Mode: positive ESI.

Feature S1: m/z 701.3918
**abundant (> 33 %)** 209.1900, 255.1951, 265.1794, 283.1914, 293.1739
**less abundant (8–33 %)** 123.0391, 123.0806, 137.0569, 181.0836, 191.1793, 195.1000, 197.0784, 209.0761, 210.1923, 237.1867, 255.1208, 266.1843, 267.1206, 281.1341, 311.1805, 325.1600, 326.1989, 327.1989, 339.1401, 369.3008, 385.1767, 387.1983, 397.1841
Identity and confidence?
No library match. Tentative formulas, best first: C38H52F3N4O5+, score 0.19. Fragments with one fitting formula: 123.0806 C8H11O+. It comes off at 6.0 min.

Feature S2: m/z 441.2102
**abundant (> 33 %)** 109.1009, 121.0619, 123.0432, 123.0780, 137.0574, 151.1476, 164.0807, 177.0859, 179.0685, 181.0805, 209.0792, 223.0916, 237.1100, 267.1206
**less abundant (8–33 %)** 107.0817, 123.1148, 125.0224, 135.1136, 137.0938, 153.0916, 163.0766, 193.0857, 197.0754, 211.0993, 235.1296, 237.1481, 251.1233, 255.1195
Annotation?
Ion formula probably C20H34NaO9+. This scan alone may not settle the call. Estimated probability 0.80. It comes off at 6.1 min.
Assigned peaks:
- 109.1009 C8H13+
- 121.0619 C6H10NaO+
- 123.0780 C6H12NaO+
- 125.0224 C6H5O3+
- 137.0938 C7H14NaO+
- 151.1476 C11H19+
- 193.0857 C11H13O3+
- 235.1296 C12H20NaO3+
- 237.1481 C14H21O3+
- 251.1233 C12H20NaO4+
- 255.1195 C11H20NaO5+

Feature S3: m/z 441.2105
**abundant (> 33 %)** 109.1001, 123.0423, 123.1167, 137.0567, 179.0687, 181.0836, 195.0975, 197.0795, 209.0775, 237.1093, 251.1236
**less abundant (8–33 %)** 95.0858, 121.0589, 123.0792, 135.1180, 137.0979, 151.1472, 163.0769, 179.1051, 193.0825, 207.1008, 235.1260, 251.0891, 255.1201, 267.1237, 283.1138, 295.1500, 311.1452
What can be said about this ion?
Ion formula probably C22H33O9+. Some main peaks are unassigned, so the spectrum may be mixed. It comes off at 6.2 min.

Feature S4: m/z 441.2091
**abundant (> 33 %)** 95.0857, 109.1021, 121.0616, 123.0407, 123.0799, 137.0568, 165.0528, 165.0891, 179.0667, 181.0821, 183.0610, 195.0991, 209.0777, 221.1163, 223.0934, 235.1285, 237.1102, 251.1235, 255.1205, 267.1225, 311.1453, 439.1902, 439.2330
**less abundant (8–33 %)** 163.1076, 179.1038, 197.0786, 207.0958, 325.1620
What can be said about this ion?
Likely formula C20H34O9 ([M+Na]+, ion C20H34NaO9+). This scan alone may not settle the call. Estimated probability 0.81. It comes off at 6.4 min.
Assigned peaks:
- 95.0857 C7H11+
- 121.0616 C6H10NaO+
- 123.0799 C8H11O+
- 179.0667 C8H12NaO3+
- 179.1038 C9H16NaO2+
- 195.0991 C9H16NaO3+
- 197.0786 C8H14NaO4+
- 221.1163 C13H17O3+
- 223.0934 C10H16NaO4+
- 235.1285 C12H20NaO3+
- 251.1235 C12H20NaO4+
- 267.1225 C14H19O5+
- 311.1453 C14H24NaO6+

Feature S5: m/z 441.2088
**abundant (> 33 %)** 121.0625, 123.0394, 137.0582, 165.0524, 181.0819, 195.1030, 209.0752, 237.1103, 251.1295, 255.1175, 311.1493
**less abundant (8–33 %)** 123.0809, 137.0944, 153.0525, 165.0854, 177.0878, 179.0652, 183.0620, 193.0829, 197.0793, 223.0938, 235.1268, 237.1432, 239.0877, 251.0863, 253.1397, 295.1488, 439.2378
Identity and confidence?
Likely formula C20H34O9 ([M+Na]+, ion C20H34NaO9+). This scan alone may not settle the call. Estimated probability 0.81. It comes off at 6.5 min.
Assigned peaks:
- 121.0625 C6H10NaO+
- 123.0809 C8H11O+
- 153.0525 C6H10NaO3+
- 165.0524 C7H10NaO3+
- 177.0878 C9H14NaO2+
- 183.0620 C7H12NaO4+
- 193.0829 C9H14NaO3+
- 197.0793 C10H13O4+
- 223.0938 C10H16NaO4+
- 239.0877 C10H16NaO5+
- 253.1397 C12H22NaO4+
- 295.1488 C14H24NaO5+
- 311.1493 C16H23O6+

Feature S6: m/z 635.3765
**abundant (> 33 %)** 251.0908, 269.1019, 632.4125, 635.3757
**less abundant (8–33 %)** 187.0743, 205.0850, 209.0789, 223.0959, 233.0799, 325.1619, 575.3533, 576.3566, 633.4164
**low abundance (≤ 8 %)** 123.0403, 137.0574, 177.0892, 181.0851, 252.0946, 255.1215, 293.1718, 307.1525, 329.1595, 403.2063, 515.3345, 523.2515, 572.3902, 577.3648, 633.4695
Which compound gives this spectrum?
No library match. No confident formula. Losses from the precursor: C2H4O2 to 575.3533. It comes off at 6.5 min.

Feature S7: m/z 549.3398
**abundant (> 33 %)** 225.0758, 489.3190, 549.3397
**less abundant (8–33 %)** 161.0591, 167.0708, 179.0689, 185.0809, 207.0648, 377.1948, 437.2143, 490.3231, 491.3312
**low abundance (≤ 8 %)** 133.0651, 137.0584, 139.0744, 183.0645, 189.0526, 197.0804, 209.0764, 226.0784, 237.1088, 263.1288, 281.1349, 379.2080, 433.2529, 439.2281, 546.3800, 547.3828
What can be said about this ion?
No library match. No confident formula. Losses from the precursor: C2H4O2 to 489.3190. It comes off at 6.5 min.

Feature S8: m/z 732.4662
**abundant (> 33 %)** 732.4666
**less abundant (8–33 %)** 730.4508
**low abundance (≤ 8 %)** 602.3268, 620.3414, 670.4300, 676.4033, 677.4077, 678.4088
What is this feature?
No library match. Tentative formulas, best first: C41H66NO10+, score 0.23. Losses from the precursor: C4H8 to 676.4033. It comes off at 6.6 min.

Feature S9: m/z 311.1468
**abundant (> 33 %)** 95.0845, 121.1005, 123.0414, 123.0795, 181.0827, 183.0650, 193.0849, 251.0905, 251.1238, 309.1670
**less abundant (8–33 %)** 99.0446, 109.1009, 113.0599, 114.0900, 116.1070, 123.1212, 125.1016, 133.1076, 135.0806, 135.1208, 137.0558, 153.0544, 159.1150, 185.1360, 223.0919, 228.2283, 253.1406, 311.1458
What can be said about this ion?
Ion formula probably C14H24NaO6+. Estimated probability 0.52. It comes off at 6.6 min.
Assigned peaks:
- 95.0845 C7H11+
- 99.0446 C5H7O2+
- 109.1009 C8H13+
- 113.0599 C6H9O2+
- 121.1005 C9H13+
- 123.0795 C8H11O+
- 135.0806 C9H11O+
- 153.0544 C8H9O3+
- 183.0650 C9H11O4+
- 193.0849 C11H13O3+
- 223.0919 C10H16NaO4+ loss of C4H8O2
- 251.1238 C12H20NaO4+ loss of C2H4O2
- 253.1406 C12H22NaO4+ loss of C2H2O2
- 311.1458 precursor

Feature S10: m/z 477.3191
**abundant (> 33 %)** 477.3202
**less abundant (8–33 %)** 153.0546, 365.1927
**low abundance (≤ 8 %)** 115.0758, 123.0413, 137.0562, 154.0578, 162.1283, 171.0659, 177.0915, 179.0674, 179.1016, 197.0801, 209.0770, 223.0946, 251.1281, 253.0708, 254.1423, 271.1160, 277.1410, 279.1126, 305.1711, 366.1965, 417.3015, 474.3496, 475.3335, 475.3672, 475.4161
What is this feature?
Likely formula C26H46O6 ([M+Na]+, ion C26H46NaO6+). This scan alone may not settle the call. Estimated probability 0.84. It comes off at 6.7 min.
Assigned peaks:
- 115.0758 C6H11O2+
- 153.0546 C8H9O3+
- 179.0674 C8H12NaO3+
- 197.0801 C10H13O4+
- 223.0946 C12H15O4+
- 251.1281 C14H19O4+
- 271.1160 C13H19O6+
- 277.1410 C14H22NaO4+
- 305.1711 C16H26NaO4+
- 365.1927 C18H30NaO6+
- 477.3202 precursor

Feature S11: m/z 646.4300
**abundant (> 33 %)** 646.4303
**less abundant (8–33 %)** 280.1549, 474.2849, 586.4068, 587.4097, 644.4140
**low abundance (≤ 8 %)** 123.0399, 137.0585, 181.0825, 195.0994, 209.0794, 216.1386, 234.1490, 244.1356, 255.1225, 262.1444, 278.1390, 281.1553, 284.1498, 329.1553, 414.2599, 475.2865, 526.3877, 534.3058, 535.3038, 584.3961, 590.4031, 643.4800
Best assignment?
Ion formula probably C35H61NNaO8+. Estimated probability 0.69. It comes off at 6.7 min.
Assigned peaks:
- 195.0994 C9H16NaO3+
- 216.1386 C14H18NO+
- 234.1490 C14H20NO2+
- 255.1225 C13H19O5+
- 278.1390 C15H20NO4+
- 280.1549 C15H22NO4+
- 284.1498 C14H22NO5+
- 329.1553 C14H26NaO7+
- 414.2599 C23H37NNaO4+
- 586.4068 C33H57NNaO6+ loss of C2H4O2
- 646.4303 precursor

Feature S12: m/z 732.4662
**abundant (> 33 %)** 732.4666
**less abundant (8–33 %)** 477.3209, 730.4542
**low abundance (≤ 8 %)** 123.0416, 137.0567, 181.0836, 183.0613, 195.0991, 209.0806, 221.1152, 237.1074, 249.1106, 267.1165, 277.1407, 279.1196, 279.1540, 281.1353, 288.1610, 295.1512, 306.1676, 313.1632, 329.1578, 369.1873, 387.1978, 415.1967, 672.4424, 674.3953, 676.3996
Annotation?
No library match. No confident formula. Losses from the precursor: C4H8 to 676.3996, C2H4O2 to 672.4424. It comes off at 6.7 min.

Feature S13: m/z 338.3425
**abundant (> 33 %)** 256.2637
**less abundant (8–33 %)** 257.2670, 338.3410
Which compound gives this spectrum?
[M+H]+ of C22H43NO; probably N-cyclohexylhexadecanamide, CCCCCCCCCCCCCCCC(=O)NC1CCCCC1 or a near isomer. Likely class: Fatty Acyls. Estimated probability 0.75. It comes off at 6.7 min.
Assigned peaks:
- 256.2637 C16H34NO+ loss of C6H10
- 338.3410 precursor
Candidates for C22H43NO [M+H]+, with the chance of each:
- N-cyclohexylhexadecanamide, CCCCCCCCCCCCCCCC(=O)NC1CCCCC1: 0.75
- something else: 0.25

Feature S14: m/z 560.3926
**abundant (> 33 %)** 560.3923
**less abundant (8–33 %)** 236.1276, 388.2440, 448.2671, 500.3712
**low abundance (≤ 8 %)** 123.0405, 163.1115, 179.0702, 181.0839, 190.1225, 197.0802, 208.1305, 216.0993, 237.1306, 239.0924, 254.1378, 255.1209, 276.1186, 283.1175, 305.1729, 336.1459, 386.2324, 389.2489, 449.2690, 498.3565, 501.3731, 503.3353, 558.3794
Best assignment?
Ion formula probably C31H55NNaO6+. This scan alone may not settle the call. Estimated probability 0.72. It comes off at 6.7 min.
Assigned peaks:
- 163.1115 C11H15O+
- 179.0702 C10H11O3+
- 190.1225 C12H16NO+
- 197.0802 C10H13O4+
- 208.1305 C10H19NNaO2+
- 216.0993 C11H15NNaO2+
- 236.1276 C13H18NO3+
- 254.1378 C13H20NO4+
- 255.1209 C13H19O5+
- 276.1186 C13H19NNaO4+
- 283.1175 C14H19O6+
- 388.2440 C21H35NNaO4+
- 448.2671 C23H39NNaO6+
- 560.3923 precursor

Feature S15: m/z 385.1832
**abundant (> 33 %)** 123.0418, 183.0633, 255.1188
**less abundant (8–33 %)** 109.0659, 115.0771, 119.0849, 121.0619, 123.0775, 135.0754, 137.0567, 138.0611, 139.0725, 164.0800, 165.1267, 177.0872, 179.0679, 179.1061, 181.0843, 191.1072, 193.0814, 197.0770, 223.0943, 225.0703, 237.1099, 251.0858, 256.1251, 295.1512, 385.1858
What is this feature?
Ion formula probably C17H30NaO8+. Estimated probability 0.60. It comes off at 6.7 min.
Assigned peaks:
- 119.0849 C9H11+
- 121.0619 C6H10NaO+
- 123.0775 C6H12NaO+
- 139.0725 C6H12NaO2+
- 165.1267 C11H17O+
- 177.0872 C9H14NaO2+
- 179.0679 C8H12NaO3+
- 179.1061 C11H15O2+
- 197.0770 C8H14NaO4+
- 223.0943 C10H16NaO4+
- 237.1099 C11H18NaO4+
- 255.1188 C11H20NaO5+
- 385.1858 precursor

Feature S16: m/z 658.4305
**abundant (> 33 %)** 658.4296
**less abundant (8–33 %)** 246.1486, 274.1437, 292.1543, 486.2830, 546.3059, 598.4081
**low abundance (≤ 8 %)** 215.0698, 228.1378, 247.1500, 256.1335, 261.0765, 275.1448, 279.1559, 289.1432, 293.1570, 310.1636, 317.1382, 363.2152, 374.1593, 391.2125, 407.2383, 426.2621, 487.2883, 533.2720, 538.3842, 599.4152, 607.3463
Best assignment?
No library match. No confident formula. Losses from the precursor: C2H4O2 to 598.4081. It comes off at 6.8 min.

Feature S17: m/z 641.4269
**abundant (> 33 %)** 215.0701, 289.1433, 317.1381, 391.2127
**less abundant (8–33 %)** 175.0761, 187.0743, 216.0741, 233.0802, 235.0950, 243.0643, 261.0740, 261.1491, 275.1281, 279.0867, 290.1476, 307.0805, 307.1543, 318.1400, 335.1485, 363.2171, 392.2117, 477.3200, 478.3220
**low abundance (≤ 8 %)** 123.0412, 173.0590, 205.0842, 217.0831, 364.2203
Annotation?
Ion formula probably C35H61O10+. Another ion of the same compound would help confirm this. Estimated probability 0.69. It comes off at 6.8 min.
Assigned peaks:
- 173.0590 C11H9O2+
- 187.0743 C12H11O2+
- 205.0842 C12H13O3+
- 215.0701 C13H11O3+
- 233.0802 C13H13O4+
- 235.0950 C13H15O4+
- 243.0643 C14H11O4+
- 261.0740 C14H13O5+
- 261.1491 C16H21O3+
- 275.1281 C16H19O4+
- 279.0867 C14H15O6+
- 289.1433 C17H21O4+
- 307.0805 C15H15O7+
- 307.1543 C17H23O5+
- 317.1381 C18H21O5+
- 335.1485 C18H23O6+
- 363.2171 C21H31O5+
- 477.3200 C28H45O6+

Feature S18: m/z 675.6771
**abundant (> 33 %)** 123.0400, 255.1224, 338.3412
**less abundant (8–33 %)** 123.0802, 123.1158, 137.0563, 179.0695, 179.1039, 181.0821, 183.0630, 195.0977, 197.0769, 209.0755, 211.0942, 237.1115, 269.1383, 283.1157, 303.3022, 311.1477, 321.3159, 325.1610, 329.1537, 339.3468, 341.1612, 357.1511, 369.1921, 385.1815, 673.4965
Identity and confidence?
Ion formula probably C44H87N2O2+. Some main peaks are unassigned, so the spectrum may be mixed. It comes off at 6.8 min.

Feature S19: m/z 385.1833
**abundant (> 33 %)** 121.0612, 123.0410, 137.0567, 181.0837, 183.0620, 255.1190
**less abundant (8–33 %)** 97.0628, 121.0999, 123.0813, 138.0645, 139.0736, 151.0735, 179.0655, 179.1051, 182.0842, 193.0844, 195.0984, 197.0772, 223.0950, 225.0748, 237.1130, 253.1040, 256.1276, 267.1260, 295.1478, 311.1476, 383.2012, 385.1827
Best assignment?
Ion formula probably C17H30NaO8+. Estimated probability 0.60. It comes off at 6.8 min.
Assigned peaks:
- 97.0628 C4H10NaO+
- 121.0612 C6H10NaO+
- 121.0999 C9H13+
- 179.1051 C11H15O2+
- 183.0620 C7H12NaO4+
- 193.0844 C11H13O3+
- 195.0984 C9H16NaO3+
- 197.0772 C8H14NaO4+
- 253.1040 C11H18NaO5+
- 255.1190 C11H20NaO5+
- 311.1476 C16H23O6+ loss of CH7NaO2
- 385.1827 precursor

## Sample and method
Mass spectrometer: impact HD
Preparation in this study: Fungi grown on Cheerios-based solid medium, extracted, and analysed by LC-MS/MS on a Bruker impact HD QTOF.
Run type: medium control
Medium: Cheerios-based medium
Material: fungal culture extract
Study: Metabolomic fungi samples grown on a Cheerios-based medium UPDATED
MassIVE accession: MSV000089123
